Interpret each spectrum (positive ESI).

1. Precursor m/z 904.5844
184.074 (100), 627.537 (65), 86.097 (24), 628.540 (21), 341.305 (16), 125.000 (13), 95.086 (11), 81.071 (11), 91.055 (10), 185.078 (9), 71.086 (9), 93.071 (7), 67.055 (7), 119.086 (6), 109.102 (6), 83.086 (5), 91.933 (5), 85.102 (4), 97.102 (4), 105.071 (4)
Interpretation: Tentative composition C47H87NO13P+. It comes off at 12.1 min.

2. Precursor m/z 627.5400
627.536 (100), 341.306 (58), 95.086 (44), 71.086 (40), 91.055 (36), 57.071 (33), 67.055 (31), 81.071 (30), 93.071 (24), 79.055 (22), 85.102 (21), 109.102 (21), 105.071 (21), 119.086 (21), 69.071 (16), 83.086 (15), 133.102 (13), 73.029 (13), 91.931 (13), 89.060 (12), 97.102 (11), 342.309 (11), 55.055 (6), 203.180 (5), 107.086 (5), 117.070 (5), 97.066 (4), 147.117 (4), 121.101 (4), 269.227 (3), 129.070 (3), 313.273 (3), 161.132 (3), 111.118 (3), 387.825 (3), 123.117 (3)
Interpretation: Peaks explained: 341.306 C21H41O3+, 95.086 C7H11+, 91.055 C7H7+, 71.086 C5H11+, 67.055 C5H7+, 57.071 C4H9+. Tentative composition C41H71O4+. It comes off at 12.1 min.

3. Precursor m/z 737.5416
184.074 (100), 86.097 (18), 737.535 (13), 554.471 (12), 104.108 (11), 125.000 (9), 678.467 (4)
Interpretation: By mass alone: 104.108 C5H14NO+, 86.097 C5H12N+. It comes off at 12.4 min.

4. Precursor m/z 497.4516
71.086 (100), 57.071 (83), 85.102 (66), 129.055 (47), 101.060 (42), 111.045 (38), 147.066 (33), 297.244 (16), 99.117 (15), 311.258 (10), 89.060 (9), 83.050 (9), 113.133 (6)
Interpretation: By mass alone: 113.133 C8H17+, 99.117 C7H15+, 89.060 C4H9O2+, 85.102 C6H13+, 71.086 C5H11+, 57.071 C4H9+. It comes off at 12.5 min.

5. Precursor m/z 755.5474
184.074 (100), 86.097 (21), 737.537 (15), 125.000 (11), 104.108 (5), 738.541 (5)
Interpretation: Precursor loses H2O to 737.537. By mass alone: 104.108 C5H14NO+, 86.097 C5H12N+. It comes off at 12.5 min.

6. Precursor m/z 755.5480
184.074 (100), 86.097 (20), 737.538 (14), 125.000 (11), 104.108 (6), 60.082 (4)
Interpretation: Precursor loses H2O to 737.538. By mass alone: 104.108 C5H14NO+, 86.097 C5H12N+. It comes off at 12.6 min.

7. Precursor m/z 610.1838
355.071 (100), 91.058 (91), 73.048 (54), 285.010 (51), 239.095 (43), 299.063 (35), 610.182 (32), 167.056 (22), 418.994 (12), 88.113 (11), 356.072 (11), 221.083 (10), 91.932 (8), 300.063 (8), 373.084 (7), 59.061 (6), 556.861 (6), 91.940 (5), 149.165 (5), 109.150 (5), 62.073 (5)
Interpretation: Likely siloxane background ion. It comes off at 12.7 min.

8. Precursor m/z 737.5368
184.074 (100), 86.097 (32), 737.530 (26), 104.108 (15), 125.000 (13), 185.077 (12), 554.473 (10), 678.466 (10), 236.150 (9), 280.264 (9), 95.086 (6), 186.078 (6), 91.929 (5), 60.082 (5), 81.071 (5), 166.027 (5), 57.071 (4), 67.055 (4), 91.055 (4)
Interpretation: Precursor loses C3H9N to 678.466. By mass alone: 104.108 C5H14NO+, 95.086 C7H11+, 86.097 C5H12N+. It comes off at 12.7 min.

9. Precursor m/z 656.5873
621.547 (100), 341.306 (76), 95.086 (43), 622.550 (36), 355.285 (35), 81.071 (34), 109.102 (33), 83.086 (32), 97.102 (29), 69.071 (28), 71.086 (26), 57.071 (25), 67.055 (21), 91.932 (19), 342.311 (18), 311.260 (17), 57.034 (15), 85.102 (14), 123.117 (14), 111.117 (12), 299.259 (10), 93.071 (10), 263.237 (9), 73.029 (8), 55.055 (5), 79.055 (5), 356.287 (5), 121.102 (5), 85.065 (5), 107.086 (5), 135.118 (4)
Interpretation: Assigned ions: 621.547 C39H73O5+, 341.306 C21H41O3+. Tentative composition C39H78NO6+. It comes off at 12.8 min.

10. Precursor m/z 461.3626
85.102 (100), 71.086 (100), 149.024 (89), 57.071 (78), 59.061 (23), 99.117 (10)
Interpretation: Fragment formulas: 85.102 C6H13+, 71.086 C5H11+. [M+H]+ of C29H48O4; a weak lead is CC(C)CCCCCCCCOC(=O)c1ccccc1C(=O)OCCCCCCCC(C)C or something close to it. Class: Benzene and substituted derivatives. It comes off at 12.8 min.
Ranked candidates for C29H48O4 [M+H]+: CC(C)CCCCCCCCOC(=O)c1ccccc1C(=O)OCCCCCCCC(C)C: 11% | 1-O-decyl 2-O-undecyl benzene-1,2-dicarboxylate, CCCCCCCCCCCOC(=O)c1ccccc1C(=O)OCCCCCCCCCC: 8% | CC(C)CCCCCCCCCCOC(=O)c1ccccc1C(=O)OCCCCCC(C)C: 5% | 1-O-decyl 2-O-(9-methyldecyl) benzene-1,2-dicarboxylate, CCCCCCCCCCOC(=O)c1ccccc1C(=O)OCCCCCCCCC(C)C: 4% | 2-O-(8-methylnonyl) 1-O-undecyl benzene-1,2-dicarboxylate, CCCCCCCCCCCOC(=O)c1ccccc1C(=O)OCCCCCCCC(C)C: 3% | something else: 69%

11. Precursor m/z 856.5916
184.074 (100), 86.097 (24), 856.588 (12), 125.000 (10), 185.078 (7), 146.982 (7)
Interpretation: Likely the lipid PC 42:9 (C50H82NO8P, [M+H]+). A better scan would help confirm this. It comes off at 12.9 min.

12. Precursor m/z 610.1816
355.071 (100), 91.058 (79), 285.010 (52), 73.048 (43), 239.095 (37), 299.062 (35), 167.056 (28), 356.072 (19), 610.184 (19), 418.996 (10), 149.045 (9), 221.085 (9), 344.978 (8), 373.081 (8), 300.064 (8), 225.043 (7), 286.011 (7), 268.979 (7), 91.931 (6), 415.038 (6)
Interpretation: Likely siloxane background ion. It comes off at 12.9 min.

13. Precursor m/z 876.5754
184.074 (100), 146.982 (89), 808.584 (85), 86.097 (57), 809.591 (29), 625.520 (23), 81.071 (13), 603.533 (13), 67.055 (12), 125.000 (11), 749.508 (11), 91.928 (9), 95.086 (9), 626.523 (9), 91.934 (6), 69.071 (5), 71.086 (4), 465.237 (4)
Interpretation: By mass alone: 95.086 C7H11+, 86.097 C5H12N+, 81.071 C6H9+, 69.071 C5H9+, 67.055 C5H7+. It comes off at 13.0 min.

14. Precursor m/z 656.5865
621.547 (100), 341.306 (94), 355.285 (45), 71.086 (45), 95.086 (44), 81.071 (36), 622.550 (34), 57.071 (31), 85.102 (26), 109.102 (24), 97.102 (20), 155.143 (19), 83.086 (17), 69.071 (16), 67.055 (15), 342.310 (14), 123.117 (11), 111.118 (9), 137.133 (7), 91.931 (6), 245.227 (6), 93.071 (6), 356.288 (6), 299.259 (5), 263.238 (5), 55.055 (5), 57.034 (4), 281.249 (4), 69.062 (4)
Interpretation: Fragment formulas: 621.547 C39H73O5+, 355.285 C21H39O4+, 341.306 C21H41O3+, 71.086 C5H11+. Tentative composition C39H78NO6+. It comes off at 13.1 min.

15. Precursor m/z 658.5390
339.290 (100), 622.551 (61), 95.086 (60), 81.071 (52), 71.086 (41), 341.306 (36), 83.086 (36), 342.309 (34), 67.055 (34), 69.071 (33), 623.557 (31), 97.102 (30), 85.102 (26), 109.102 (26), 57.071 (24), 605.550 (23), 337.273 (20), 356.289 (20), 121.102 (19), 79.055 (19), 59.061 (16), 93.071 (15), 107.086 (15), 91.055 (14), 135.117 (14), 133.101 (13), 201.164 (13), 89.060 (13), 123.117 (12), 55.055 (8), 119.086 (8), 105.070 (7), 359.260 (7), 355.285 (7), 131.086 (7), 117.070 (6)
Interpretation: Fragment formulas: 339.290 C21H39O3+, 95.086 C7H11+. Tentative composition C41H72NO5+. It comes off at 13.1 min.

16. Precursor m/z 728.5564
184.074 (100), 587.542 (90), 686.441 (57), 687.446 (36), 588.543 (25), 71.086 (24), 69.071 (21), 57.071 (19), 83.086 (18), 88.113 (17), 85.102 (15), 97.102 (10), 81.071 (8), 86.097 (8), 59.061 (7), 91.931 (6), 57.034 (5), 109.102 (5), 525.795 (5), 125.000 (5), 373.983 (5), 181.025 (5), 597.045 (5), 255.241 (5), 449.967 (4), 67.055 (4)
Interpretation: Precursor loses C2H8NO4P to 587.542. Tentative composition C41H79NO7P+. A better scan would help confirm this. It comes off at 13.2 min.

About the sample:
Sample origin: Homo sapiens
Mass spectrometer: Q-Exactive
Preparation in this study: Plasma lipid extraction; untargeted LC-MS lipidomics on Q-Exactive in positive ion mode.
Material: plasma
Method: positive mode LC-MS, Q-Exactive
Clinical group: early-stage lung cancer
Project: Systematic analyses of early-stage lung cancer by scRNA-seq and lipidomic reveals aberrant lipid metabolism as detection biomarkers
